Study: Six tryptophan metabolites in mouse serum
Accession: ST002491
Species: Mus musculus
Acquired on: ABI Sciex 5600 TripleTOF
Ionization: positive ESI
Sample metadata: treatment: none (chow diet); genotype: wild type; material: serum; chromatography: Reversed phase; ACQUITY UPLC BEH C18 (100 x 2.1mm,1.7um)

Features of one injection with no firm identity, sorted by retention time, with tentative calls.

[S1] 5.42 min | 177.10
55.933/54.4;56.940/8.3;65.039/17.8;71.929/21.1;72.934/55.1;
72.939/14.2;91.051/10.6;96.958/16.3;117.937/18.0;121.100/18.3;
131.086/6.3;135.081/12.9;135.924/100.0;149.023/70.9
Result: Reads as inorganic or metal-containing ion. This scan alone may not settle the call.

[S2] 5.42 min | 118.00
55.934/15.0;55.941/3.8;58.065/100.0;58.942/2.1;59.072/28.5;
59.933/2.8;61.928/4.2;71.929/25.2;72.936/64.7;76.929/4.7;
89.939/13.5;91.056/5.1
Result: Reads as inorganic or metal-containing ion.

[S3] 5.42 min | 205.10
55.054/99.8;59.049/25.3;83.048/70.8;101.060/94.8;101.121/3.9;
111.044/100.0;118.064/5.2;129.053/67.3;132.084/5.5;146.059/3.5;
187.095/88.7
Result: Reads as inorganic or metal-containing ion. This scan alone may not settle the call.

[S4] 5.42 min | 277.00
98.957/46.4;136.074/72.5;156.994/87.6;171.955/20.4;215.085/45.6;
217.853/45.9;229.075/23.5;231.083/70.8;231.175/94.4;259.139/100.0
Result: Reads as inorganic or metal-containing ion. This scan alone may not settle the call.

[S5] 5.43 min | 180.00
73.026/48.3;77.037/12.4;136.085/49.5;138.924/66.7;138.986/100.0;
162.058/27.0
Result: Reads as inorganic or metal-containing ion. This scan alone may not settle the call.

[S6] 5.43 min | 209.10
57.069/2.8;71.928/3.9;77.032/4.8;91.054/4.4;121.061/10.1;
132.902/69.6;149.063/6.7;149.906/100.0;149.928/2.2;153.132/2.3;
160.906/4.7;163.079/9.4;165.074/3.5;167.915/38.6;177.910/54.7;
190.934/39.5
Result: Reads as inorganic or metal-containing ion.

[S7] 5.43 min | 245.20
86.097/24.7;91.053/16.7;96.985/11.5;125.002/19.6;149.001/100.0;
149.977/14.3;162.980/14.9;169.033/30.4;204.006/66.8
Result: Reads as inorganic or metal-containing ion. This scan alone may not settle the call.

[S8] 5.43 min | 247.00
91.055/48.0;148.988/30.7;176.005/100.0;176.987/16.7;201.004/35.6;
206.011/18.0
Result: Reads as inorganic or metal-containing ion. This scan alone may not settle the call.

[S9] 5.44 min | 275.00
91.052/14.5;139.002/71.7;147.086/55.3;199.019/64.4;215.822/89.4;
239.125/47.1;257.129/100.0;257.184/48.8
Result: Reads as inorganic or metal-containing ion. This scan alone may not settle the call.

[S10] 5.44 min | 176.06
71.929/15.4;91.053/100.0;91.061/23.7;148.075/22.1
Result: Reads as inorganic or metal-containing ion. This scan alone may not settle the call.

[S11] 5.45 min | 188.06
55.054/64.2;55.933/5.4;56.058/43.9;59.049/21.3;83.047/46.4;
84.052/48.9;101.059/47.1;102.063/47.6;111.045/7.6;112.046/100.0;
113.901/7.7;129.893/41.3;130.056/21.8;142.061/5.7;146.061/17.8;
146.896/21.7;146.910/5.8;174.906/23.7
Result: Reads as inorganic or metal-containing ion. This scan alone may not settle the call.

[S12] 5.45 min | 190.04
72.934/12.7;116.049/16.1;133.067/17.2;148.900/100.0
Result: Reads as inorganic or metal-containing ion. This scan alone may not settle the call.

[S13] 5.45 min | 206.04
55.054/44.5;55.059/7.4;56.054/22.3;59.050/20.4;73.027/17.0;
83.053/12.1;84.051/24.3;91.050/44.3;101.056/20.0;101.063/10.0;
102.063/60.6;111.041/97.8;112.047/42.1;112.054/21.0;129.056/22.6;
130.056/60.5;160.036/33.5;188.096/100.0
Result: Unknown.

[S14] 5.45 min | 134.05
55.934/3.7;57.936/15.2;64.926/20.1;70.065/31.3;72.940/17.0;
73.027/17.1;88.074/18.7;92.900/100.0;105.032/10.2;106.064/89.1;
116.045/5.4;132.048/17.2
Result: Reads as inorganic or metal-containing ion. This scan alone may not settle the call.

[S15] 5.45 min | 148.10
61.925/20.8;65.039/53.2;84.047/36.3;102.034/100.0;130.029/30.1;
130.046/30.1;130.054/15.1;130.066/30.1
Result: Reads as inorganic or metal-containing ion. This scan alone may not settle the call.

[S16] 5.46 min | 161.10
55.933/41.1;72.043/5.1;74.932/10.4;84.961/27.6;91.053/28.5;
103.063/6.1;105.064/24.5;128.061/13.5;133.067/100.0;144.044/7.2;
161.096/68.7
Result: Reads as inorganic or metal-containing ion. This scan alone may not settle the call.

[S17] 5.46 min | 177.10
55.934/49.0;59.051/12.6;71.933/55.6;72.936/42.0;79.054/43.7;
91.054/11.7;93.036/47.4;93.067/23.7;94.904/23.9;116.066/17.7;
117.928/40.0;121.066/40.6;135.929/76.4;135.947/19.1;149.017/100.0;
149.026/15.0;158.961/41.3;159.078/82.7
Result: Reads as inorganic or metal-containing ion. This scan alone may not settle the call.

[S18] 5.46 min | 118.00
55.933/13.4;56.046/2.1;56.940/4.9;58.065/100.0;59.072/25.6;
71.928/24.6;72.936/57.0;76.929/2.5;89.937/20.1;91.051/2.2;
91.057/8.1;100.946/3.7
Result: Reads as inorganic or metal-containing ion.

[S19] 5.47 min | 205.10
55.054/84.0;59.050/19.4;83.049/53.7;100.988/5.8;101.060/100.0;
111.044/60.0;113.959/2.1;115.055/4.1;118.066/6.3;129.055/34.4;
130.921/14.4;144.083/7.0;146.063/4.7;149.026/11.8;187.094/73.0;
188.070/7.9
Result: Reads as inorganic or metal-containing ion. This scan alone may not settle the call.

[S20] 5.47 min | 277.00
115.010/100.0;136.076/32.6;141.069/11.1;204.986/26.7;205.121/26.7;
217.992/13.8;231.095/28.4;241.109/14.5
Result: Reads as inorganic or metal-containing ion. This scan alone may not settle the call.

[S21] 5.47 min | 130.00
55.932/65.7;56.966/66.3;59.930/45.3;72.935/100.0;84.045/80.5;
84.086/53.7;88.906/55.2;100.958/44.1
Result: Reads as inorganic or metal-containing ion.

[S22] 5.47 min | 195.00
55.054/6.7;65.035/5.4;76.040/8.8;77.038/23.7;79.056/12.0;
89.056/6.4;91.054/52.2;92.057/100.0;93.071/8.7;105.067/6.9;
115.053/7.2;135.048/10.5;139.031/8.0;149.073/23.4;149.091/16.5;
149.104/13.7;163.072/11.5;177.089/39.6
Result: Not annotated.

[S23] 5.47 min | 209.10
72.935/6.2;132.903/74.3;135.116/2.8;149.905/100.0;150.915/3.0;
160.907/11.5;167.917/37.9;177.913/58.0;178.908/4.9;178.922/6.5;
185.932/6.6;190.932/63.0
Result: Reads as inorganic or metal-containing ion.

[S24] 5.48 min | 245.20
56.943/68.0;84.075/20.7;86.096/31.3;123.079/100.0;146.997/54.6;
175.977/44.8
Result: Reads as inorganic or metal-containing ion. This scan alone may not settle the call.

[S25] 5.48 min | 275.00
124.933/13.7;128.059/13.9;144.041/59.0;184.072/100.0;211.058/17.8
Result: Reads as inorganic or metal-containing ion. This scan alone may not settle the call.
